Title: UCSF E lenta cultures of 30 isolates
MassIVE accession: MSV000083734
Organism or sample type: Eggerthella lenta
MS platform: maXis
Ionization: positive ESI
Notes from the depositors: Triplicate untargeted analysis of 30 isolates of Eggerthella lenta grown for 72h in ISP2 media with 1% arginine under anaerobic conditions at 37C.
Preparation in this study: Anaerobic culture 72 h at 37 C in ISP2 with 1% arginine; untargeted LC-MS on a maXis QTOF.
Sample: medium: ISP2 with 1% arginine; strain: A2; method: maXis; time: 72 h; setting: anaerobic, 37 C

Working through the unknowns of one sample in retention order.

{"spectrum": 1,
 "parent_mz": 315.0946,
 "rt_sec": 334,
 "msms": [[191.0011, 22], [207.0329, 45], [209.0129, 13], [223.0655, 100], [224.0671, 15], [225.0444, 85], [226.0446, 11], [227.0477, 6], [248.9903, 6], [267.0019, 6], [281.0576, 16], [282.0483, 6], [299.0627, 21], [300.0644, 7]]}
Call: Likely siloxane background ion. Confidence 0.95.

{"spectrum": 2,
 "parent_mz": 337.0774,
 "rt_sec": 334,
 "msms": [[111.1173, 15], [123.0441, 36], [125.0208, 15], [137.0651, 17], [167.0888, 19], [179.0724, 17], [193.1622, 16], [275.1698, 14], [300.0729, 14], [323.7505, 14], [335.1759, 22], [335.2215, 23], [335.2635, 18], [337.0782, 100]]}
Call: Fragments with one fitting formula: 111.1173 C8H15+. Formula: undetermined. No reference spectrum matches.

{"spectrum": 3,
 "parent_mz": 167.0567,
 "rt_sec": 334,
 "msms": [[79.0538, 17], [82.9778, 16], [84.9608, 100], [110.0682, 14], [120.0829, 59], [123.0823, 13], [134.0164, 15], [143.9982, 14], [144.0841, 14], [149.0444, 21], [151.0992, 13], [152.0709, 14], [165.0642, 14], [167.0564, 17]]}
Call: Likely siloxane background ion. A better scan would help confirm this. Confidence 0.93.

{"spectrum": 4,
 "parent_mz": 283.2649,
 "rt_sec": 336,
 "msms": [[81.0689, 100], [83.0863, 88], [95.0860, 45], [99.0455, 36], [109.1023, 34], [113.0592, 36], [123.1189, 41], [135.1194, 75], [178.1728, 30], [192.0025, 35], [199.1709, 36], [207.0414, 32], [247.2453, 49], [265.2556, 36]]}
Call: Tentative composition C18H35O2+.

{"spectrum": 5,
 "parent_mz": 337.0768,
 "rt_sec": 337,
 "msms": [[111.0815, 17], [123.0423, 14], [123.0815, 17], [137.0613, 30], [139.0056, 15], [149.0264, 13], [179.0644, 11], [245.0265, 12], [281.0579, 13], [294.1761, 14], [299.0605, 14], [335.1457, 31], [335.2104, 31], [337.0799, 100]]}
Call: Fragments with one fitting formula: 123.0815 C8H11O+, 111.0815 C7H11O+. Formula: undetermined. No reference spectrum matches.

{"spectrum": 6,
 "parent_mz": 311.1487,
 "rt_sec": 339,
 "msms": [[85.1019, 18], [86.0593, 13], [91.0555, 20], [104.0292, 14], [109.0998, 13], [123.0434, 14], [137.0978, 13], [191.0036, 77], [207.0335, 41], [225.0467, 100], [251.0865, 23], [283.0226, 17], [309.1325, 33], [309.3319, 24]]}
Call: Fragments with one fitting formula: 86.0593 C4H8NO+, 85.1019 C6H13+. Formula: undetermined. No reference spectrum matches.

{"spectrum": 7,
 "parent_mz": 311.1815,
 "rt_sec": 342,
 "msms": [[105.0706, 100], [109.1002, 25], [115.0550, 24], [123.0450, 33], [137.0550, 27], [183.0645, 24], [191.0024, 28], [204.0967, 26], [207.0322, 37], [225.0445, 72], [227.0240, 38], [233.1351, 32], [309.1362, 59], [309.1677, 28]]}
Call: Precursor loses C6H6 to 233.1351. Fragments with one fitting formula: 123.0450 C7H7O2+, 115.0550 C9H7+, 105.0706 C8H9+. Formula: undetermined. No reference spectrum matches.

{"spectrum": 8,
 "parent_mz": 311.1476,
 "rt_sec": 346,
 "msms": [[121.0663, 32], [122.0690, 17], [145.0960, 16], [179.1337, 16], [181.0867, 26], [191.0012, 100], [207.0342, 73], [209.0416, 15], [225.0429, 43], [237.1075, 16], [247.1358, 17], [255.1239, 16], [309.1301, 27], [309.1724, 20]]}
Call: Formula: undetermined. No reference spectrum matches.

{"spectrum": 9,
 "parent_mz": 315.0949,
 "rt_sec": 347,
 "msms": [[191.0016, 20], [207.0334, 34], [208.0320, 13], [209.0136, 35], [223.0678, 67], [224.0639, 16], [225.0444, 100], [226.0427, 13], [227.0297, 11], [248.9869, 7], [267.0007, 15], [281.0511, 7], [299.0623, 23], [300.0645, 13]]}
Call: Likely siloxane background ion. Confidence 0.95.

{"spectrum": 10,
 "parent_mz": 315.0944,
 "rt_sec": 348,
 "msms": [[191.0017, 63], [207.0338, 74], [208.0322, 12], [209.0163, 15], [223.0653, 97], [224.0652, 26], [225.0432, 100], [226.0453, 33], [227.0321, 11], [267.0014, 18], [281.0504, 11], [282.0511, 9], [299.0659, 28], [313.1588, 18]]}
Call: Likely siloxane background ion. Confidence 0.95.

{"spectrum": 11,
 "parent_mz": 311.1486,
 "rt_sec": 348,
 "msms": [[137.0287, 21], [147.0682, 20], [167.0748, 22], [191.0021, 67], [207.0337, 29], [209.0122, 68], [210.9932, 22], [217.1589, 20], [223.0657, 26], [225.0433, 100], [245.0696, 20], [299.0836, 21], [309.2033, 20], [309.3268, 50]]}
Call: Tentative composition C14H24NaO6+. This spectrum alone may not be enough to confirm it. Some main peaks are unassigned, so the spectrum may be mixed.

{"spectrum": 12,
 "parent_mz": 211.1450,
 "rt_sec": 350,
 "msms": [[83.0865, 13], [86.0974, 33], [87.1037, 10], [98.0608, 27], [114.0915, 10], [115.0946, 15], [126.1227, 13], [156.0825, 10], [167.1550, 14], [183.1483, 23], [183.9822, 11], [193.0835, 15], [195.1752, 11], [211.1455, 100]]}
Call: C11H19N2O2+; most likely C11H18N2O2 as [M+H]+. No structure assigned.

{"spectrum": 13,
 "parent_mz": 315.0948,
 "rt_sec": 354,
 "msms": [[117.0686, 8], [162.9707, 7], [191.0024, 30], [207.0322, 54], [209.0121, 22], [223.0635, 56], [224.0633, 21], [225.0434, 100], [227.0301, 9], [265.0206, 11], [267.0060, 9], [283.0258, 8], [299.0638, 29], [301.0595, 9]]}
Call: Likely siloxane background ion. Confidence 0.95.

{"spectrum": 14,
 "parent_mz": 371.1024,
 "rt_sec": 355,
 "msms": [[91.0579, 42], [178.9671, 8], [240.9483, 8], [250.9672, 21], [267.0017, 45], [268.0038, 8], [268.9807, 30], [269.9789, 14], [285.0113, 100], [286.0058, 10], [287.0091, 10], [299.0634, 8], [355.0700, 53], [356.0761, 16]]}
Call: Likely siloxane background ion. Confidence 0.95.

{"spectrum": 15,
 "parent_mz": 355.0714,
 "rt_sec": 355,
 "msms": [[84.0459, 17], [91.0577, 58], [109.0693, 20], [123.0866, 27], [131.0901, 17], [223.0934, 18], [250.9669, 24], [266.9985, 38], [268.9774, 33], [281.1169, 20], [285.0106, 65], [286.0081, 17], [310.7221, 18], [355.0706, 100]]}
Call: Formula: undetermined. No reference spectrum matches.

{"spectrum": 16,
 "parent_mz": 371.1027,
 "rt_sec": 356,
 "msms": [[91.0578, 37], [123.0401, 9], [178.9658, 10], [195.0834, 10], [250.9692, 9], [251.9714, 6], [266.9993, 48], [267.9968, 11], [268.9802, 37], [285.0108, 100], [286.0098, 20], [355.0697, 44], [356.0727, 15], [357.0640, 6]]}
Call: Likely siloxane background ion. Confidence 0.95.

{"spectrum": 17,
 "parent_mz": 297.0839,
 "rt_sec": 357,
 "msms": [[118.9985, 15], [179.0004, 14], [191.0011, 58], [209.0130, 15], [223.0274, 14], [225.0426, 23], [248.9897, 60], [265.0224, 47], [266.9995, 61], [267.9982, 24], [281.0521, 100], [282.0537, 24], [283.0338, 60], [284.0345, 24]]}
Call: Likely siloxane background ion. A better scan would help confirm this. Confidence 0.93.

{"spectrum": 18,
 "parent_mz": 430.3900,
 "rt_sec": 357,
 "msms": [[79.0523, 3], [81.0700, 3], [83.0845, 3], [85.1004, 3], [95.0869, 3], [97.1009, 2], [268.9796, 3], [311.2953, 100, "C20H39O2+"], [312.3008, 23], [313.3029, 4], [350.9507, 2], [430.3909, 85, "C25H52NO4+ (precursor)"]]}
Call: Tentatively bis(2-hydroxyethyl)-methyl-(2-octadecanoyloxyethyl)azanium, CCCCCCCCCCCCCCCCCC(=O)OCC[N+](C)(CCO)CCO or a related isomer (C25H52NO4, [M]+). Confidence 0.58.
Ranked candidates: bis(2-hydroxyethyl)-methyl-(2-octadecanoyloxyethyl)azanium, CCCCCCCCCCCCCCCCCC(=O)OCC[N+](C)(CCO)CCO as [M]+, p=0.58; 2-(2-prop-2-enoxyethoxy)ethyl octadecanoate, C=CCOCCOCCOC(=O)CCCCCCCCCCCCCCCCC as [M+NH4]+, p=0.04; 2-[2-[2-(methylamino)ethoxy]ethoxy]ethyl octadecanoate, CCCCCCCCCCCCCCCCCC(=O)OCCOCCOCCNC as [M+H]+, p=0.03; not listed, p=0.35

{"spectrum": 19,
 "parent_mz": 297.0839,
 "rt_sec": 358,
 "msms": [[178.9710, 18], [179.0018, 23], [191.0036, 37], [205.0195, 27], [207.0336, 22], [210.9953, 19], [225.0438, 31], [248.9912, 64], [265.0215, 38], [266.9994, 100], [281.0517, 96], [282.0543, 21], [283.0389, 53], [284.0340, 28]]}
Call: Tentative composition C12H13F3N2NaO2+. A better scan would help confirm this. Some main peaks are unassigned, so the spectrum may be mixed.

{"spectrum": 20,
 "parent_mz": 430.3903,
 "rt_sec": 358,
 "msms": [[85.1003, 4], [95.0862, 4], [97.0641, 3], [153.1019, 2], [225.0401, 2], [254.9625, 2], [311.2314, 2], [311.2963, 100, "C20H39O2+"], [312.3000, 13], [313.3067, 6], [344.9756, 10], [415.0406, 3], [417.0340, 3], [430.3902, 57, "C25H52NO4+ (precursor)"]]}
Call: Ion formula C25H52NO4+; adduct and structure open. A better scan would help confirm this. Confidence 0.96.
Ranked candidates for C25H52NO4 [M]+: bis(2-hydroxyethyl)-methyl-(2-octadecanoyloxyethyl)azanium, CCCCCCCCCCCCCCCCCC(=O)OCC[N+](C)(CCO)CCO, p=0.35; not listed, p=0.65

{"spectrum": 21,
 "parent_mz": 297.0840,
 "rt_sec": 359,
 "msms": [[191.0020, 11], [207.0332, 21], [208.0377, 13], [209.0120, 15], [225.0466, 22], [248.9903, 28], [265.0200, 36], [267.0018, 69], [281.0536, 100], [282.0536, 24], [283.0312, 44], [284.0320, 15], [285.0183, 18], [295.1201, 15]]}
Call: Likely siloxane background ion. A better scan would help confirm this. Confidence 0.93.

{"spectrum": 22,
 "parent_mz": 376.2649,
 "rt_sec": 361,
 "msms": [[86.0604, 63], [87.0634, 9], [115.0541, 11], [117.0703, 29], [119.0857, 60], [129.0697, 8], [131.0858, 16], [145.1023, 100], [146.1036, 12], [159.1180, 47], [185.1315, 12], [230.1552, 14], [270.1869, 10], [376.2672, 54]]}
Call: Formula candidates: C26H34NO+ 0.74. The first would be C26H33NO as [M+H]+. Assuming C26H34NO+: peaks explained: 270.1869 C18H24NO+, 230.1552 C15H20NO+, 159.1180 C12H15+, 145.1023 C11H13+, 131.0858 C10H11+, 129.0697 C10H9+, 119.0857 C9H11+, 117.0703 C9H9+, 115.0541 C9H7+, 86.0604 C4H8NO+. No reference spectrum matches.

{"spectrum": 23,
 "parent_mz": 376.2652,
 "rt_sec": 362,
 "msms": [[86.0607, 89, "C4H8NO+"], [87.0641, 5], [91.0550, 3], [115.0567, 4], [117.0712, 16], [119.0875, 21], [130.0766, 3], [131.0850, 5, "C10H11+"], [145.1018, 100, "C11H13+"], [146.1053, 7], [147.1089, 3], [159.1176, 37, "C12H15+"], [230.1571, 18], [376.2647, 18, "C26H34NO+ (precursor)"]]}
Call: Tentative composition C26H34NO+. Confidence 0.58.

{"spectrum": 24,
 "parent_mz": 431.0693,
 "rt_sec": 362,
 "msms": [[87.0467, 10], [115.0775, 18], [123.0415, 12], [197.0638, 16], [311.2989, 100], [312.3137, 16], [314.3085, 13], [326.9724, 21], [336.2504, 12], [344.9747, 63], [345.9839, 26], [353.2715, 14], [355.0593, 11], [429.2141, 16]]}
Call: Formula: undetermined. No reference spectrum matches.

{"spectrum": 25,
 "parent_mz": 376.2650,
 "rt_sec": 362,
 "msms": [[86.0604, 71, "C4H8NO+"], [117.0699, 14, "C9H9+"], [118.0743, 4], [119.0865, 22, "C9H11+"], [130.0763, 4], [131.0873, 8], [145.1022, 100, "C11H13+"], [146.1052, 7], [159.1174, 22, "C12H15+"], [160.1233, 4], [230.1562, 10], [231.1570, 4], [270.1867, 3], [376.2659, 22, "C26H34NO+ (precursor)"]]}
Call: Tentative composition C26H34NO+. Confidence 0.58.

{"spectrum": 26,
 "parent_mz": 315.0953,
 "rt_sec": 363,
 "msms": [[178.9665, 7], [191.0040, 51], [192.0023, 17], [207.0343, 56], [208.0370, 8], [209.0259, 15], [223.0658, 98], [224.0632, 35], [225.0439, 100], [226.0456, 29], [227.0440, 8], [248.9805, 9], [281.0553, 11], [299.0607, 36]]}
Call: Likely siloxane background ion. Confidence 0.95.

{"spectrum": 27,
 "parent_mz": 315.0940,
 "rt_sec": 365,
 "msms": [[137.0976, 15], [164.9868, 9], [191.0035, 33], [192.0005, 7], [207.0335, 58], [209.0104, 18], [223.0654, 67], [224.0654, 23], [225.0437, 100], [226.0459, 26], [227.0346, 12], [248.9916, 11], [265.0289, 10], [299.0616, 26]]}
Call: Likely siloxane background ion. Confidence 0.95.

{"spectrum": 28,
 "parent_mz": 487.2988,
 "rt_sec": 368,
 "msms": [[91.0550, 3], [123.0425, 4], [133.1016, 23, "C10H13+"], [165.0701, 6, "C13H9+"], [171.1021, 6], [193.0790, 4], [263.0495, 36], [319.1114, 20, "C17H20O4P+"], [320.1156, 7], [375.1745, 100, "C21H28O4P+"], [376.1771, 21], [431.2366, 74, "C25H36O4P+ loss of C4H8"], [432.2421, 11], [487.2958, 12, "C29H44O4P+ (precursor)"]]}
Call: [M+H]+ of C29H43O4P; best candidate, uncertain: CC(C)(C)c1cc2c(c(C(C)(C)C)c1)OP(=O)(O)Oc1c(cc(C(C)(C)C)cc1C(C)(C)C)C2. Class: Organic phosphoric acids and derivatives. Confidence 0.54.
Ranked candidates for C29H43O4P [M+H]+: CC(C)(C)c1cc2c(c(C(C)(C)C)c1)OP(=O)(O)Oc1c(cc(C(C)(C)C)cc1C(C)(C)C)C2, p=0.54; COP1(=O)Oc2c(cc(C(C)(C)C)cc2C(C)(C)C)-c2cc(C(C)(C)C)cc(C(C)(C)C)c2O1, p=0.03; CC(C)(C)c1cc(C(C)(C)C)c2cc1Cc1cc(c(C(C)(C)C)cc1C(C)(C)C)OP(=O)(O)O2, p=0.03; not listed, p=0.40

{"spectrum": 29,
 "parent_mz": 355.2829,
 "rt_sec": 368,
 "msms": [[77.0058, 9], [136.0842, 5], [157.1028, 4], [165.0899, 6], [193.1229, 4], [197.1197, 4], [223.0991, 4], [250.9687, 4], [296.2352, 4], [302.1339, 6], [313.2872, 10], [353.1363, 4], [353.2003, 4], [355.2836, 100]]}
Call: Formula: undetermined. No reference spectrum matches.
